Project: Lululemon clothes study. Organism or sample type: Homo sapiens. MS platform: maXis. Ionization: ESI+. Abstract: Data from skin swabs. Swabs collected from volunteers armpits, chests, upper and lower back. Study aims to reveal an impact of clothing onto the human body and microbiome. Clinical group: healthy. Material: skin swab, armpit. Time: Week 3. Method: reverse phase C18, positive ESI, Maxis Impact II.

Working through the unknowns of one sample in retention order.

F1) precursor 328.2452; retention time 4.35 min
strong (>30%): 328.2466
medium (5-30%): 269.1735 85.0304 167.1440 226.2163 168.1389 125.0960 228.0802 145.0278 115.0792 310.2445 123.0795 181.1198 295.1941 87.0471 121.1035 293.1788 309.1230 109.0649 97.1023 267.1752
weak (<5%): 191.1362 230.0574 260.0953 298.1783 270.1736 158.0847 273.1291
Losses from the precursor: C3H9N to 269.1735. Composition C18H34NO4+; not identified further. A better scan would help confirm this.

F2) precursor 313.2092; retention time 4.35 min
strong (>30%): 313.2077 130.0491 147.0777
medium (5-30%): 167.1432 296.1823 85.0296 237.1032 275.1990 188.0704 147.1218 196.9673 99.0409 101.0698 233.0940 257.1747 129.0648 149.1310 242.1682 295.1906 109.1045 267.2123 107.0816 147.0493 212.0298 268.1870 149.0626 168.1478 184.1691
Losses from the precursor: NH3 to 296.1823, CH3NO to 268.1870, C5H7NO3 to 184.1691. Small ions: 101.0698 C4H9N2O+, 85.0296 C4H5O2+.

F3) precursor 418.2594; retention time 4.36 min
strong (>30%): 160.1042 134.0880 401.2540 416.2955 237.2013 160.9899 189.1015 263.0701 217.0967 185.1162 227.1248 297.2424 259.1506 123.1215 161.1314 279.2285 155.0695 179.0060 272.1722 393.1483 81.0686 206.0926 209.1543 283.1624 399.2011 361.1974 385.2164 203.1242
Composition C21H40NO5S+; not identified further. A better scan would help confirm this. Some main peaks are unassigned, so the spectrum may be mixed.

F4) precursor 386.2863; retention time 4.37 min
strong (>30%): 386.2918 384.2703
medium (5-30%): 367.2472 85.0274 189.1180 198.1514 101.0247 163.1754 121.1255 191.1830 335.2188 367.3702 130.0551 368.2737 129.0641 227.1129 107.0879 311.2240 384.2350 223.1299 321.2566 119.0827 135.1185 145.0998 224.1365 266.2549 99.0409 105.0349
Losses from the precursor: H2O to 368.2737. Small ions: 135.1185 C10H15+.

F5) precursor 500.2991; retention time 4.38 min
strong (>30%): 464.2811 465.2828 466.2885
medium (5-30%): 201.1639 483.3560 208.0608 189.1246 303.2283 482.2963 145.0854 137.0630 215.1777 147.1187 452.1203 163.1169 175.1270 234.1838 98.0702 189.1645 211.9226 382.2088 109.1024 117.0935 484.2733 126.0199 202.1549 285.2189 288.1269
Losses from the precursor: 2 H2O to 464.2811. Best ion formula, uncertain: C26H46NO6S+.
Candidates for C26H45NO6S [M+H]+, with the chance of each: Taurodeoxycholic acid, CC(CCC(=O)NCCS(=O)(=O)O)C1CCC2C3CCC4CC(O)CCC4(C)C3CC(O)C12C 0.11; not listed 0.89

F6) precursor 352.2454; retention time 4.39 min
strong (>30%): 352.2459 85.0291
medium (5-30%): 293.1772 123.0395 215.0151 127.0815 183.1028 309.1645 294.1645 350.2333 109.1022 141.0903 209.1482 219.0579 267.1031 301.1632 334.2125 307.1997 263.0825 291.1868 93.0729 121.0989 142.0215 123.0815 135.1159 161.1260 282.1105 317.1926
Best ion formula, uncertain: C20H34NO4+. A better scan would help confirm this.

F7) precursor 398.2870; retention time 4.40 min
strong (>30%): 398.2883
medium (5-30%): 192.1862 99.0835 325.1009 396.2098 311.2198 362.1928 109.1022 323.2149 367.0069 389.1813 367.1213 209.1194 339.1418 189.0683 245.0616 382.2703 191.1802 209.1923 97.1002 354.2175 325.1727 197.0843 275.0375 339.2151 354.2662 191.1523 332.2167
Losses from the precursor: C3H9N to 339.2151. Small ions: 109.1022 C8H13+, 97.1002 C7H13+.

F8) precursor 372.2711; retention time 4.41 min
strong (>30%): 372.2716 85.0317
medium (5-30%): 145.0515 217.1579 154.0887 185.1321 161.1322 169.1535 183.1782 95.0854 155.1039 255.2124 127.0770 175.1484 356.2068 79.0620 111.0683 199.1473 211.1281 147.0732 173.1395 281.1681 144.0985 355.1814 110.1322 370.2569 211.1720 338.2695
Small ions: 127.0770 C7H11O2+.

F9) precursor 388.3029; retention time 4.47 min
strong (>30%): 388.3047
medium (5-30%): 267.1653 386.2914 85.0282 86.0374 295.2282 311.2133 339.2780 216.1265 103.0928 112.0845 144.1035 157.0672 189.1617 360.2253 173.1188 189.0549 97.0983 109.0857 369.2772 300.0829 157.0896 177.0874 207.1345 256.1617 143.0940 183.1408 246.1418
Best ion formula, uncertain: C21H42NO5+. A better scan would help confirm this.

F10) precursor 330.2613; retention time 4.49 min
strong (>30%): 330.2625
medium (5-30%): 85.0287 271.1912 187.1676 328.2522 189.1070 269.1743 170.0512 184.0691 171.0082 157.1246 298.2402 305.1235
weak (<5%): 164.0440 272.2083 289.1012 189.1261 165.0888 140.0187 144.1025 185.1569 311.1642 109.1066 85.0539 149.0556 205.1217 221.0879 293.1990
Best ion formula, uncertain: C18H36NO4+. A better scan would help confirm this.

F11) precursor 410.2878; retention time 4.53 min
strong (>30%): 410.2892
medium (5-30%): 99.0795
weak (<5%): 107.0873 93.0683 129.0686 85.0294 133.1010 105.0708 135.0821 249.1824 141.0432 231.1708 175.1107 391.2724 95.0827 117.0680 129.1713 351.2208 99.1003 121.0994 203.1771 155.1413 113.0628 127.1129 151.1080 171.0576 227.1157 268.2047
Ion C21H41NNaO5+, likely [M+Na]+ of C21H41NO5; structure open. Another ion of the same compound would help confirm this.

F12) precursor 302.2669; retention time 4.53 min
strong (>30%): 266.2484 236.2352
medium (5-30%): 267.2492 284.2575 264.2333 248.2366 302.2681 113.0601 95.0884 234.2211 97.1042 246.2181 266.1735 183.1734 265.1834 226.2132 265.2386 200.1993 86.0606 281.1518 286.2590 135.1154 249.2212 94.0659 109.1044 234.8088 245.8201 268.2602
Losses from the precursor: H2O to 284.2575, 2 H2O to 266.2484, 3 H2O to 248.2366. Main product ions: 266.2484 C17H32NO+, 236.2352 C16H30N+. A weak lead: SPB 17:1;O3, C17H35NO3, [M+H]+.

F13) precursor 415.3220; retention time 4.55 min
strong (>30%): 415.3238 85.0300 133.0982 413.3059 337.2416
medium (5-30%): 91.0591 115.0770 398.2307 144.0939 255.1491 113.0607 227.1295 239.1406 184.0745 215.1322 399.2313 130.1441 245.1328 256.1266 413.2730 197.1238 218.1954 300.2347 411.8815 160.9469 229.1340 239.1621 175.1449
Small ions: 115.0770 C6H11O2+, 85.0300 C4H5O2+.

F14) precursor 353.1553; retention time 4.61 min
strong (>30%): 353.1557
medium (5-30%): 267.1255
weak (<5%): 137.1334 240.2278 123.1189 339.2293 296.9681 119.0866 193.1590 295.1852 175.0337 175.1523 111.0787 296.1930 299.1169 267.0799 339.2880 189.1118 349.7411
Best ion formula, uncertain: C16H26NaO7+. Another ion of the same compound would help confirm this.

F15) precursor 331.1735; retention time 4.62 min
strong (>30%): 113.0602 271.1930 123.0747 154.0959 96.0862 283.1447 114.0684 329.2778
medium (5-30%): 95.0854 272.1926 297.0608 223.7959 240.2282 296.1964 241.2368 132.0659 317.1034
Best ion formula, uncertain: C16H27O7+. Another ion of the same compound would help confirm this.

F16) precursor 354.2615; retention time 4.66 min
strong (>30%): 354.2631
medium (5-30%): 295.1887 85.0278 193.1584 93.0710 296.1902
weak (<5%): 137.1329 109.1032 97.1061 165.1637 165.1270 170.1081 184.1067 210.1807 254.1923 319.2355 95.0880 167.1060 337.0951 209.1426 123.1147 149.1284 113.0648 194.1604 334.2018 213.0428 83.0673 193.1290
Losses from the precursor: C3H9N to 295.1887. Assigned ions: 295.1887 C17H27O4+, 85.0278 C4H5O2+. Best ion formula, uncertain: C20H36NO4+.

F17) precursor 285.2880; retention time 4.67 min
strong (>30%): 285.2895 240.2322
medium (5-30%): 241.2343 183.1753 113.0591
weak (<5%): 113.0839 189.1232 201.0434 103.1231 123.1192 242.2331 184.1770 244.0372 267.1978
Losses from the precursor: C2H7N to 240.2322. Ion C17H37N2O+, likely [M+H]+ of C17H36N2O; structure open. A better scan would help confirm this.
Candidates for C17H36N2O [M+H]+, with the chance of each: N-[2-(dimethylamino)ethyl]tridecanamide, CCCCCCCCCCCCC(=O)NCCN(C)C 0.06; N-[3-(Dimethylamino)propyl]dodecanamide, CCCCCCCCCCCC(=O)NCCCN(C)C 0.04; N-[3-(ethylamino)propyl]dodecanamide, CCCCCCCCCCCC(=O)NCCCNCC 0.04; not listed 0.86

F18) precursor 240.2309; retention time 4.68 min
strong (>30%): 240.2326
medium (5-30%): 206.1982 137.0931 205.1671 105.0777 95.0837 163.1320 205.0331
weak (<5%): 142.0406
Best ion formula, uncertain: C15H30NO+. A better scan would help confirm this.

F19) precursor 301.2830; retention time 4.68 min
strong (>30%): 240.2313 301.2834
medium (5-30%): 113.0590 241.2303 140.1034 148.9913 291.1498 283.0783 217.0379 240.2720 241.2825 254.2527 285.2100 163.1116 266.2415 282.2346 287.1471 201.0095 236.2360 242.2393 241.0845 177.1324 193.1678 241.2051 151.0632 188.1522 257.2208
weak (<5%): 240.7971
Ion C17H37N2O2+, likely [M+H]+ of C17H36N2O2; structure open. A better scan would help confirm this.
Candidates for C17H36N2O2 [M+H]+, with the chance of each: lauramidopropyl dimethylamine oxide, CCCCCCCCCCCC(=O)NCCC[N+](C)(C)[O-] 0.45; not listed 0.55
